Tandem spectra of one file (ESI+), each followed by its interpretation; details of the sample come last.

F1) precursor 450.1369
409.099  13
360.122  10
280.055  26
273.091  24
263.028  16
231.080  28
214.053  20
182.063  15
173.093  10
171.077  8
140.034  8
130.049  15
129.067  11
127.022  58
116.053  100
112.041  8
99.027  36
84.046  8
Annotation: Fragment formulas: 273.091 C11H17N2O4S+, 127.022 C6H7OS+, 116.053 C5H10NS+, 99.027 C5H7S+. Tentatively CC=CSCC(NC(=O)CCC(N)C(=O)O)C(=O)NC(CS(=O)C=CC)C(=O)O or a related isomer (C17H27N3O7S2, [M+H]+). Class: Carboxylic acids and derivatives. RT = 2.8 min

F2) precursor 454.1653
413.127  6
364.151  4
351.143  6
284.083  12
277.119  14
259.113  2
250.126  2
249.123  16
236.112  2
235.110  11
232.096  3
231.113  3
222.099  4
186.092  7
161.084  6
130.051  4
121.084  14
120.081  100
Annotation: Ion C20H28N3O7S+, likely [M+H]+ of C20H27N3O7S; structure open. Class: Carboxylic acids and derivatives. RT = 3.0 min.
Ranked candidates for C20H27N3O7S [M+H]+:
- C=CC[S+]([O-])CC(NC(=O)C(Cc1ccccc1)NC(=O)CCC(N)C(=O)O)C(=O)O (in silico), p=16%
- something else, p=84%

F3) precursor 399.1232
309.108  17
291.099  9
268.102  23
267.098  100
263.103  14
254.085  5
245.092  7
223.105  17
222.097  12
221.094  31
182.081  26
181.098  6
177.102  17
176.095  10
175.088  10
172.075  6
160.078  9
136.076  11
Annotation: Candidate ion formulas, none certain: C17H23N2O7S+, score 0.28. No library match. RT = 3.4 min

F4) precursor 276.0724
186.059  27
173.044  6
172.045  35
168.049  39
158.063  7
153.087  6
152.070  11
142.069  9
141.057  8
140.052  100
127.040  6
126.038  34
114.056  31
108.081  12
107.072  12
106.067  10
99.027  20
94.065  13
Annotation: Main product ions: 186.059 C8H12NO2S+, 168.049 C8H10NOS+, 126.038 C6H8NS+, 114.056 C5H8NO2+. Ion C11H18NO3S2+, likely [M+H]+ of C11H17NO3S2; structure open. Class: Carboxylic acids and derivatives. RT = 3.5 min

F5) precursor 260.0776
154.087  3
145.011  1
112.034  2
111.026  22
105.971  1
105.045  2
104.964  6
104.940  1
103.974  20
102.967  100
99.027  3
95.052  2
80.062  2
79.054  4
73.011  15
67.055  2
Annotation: Candidate ion formulas, none certain: C11H18NO2S2+, score 0.82. If right, neutral C11H17NO2S2, [M+H]+. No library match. RT = 3.6 min

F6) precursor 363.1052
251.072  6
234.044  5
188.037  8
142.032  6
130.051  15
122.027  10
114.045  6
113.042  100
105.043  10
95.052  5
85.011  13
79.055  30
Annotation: Ion C14H23N2O5S2+, likely [M+H]+ of C14H22N2O5S2; structure open. RT = 3.6 min.
Ranked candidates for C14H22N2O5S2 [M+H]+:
- O=C(CCC(NCC=CC=CCS)C(=O)O)NC(CS)C(=O)O (in silico), p=20%
- something else, p=80%

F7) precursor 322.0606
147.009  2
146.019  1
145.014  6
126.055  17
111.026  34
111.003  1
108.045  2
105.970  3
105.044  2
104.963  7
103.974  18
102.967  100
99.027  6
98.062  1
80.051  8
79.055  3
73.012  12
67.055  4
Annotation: Fragments with one fitting formula: 145.014 C5H5O5+, 126.055 C6H8NO2+. No formula scored well. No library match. RT = 3.8 min

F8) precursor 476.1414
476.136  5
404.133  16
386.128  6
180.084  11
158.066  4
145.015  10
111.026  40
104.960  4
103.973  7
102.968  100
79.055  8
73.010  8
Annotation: Fragments with one fitting formula: 79.055 C6H7+. Candidate ion formulas, none certain: C20H30NO8S2+, score 0.10. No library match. RT = 3.9 min

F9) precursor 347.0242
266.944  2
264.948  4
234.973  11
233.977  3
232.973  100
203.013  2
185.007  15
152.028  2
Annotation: Likely inorganic or metal-containing ion. RT = 4.9 min

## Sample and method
Source given for the study: food metagenome
Instrument: maXis
Study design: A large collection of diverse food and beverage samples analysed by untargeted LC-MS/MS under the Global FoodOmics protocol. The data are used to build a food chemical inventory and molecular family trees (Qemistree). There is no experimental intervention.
This injection: method: dilution 1x; material: garlic
Study: GFOP - subsets - Qemistree
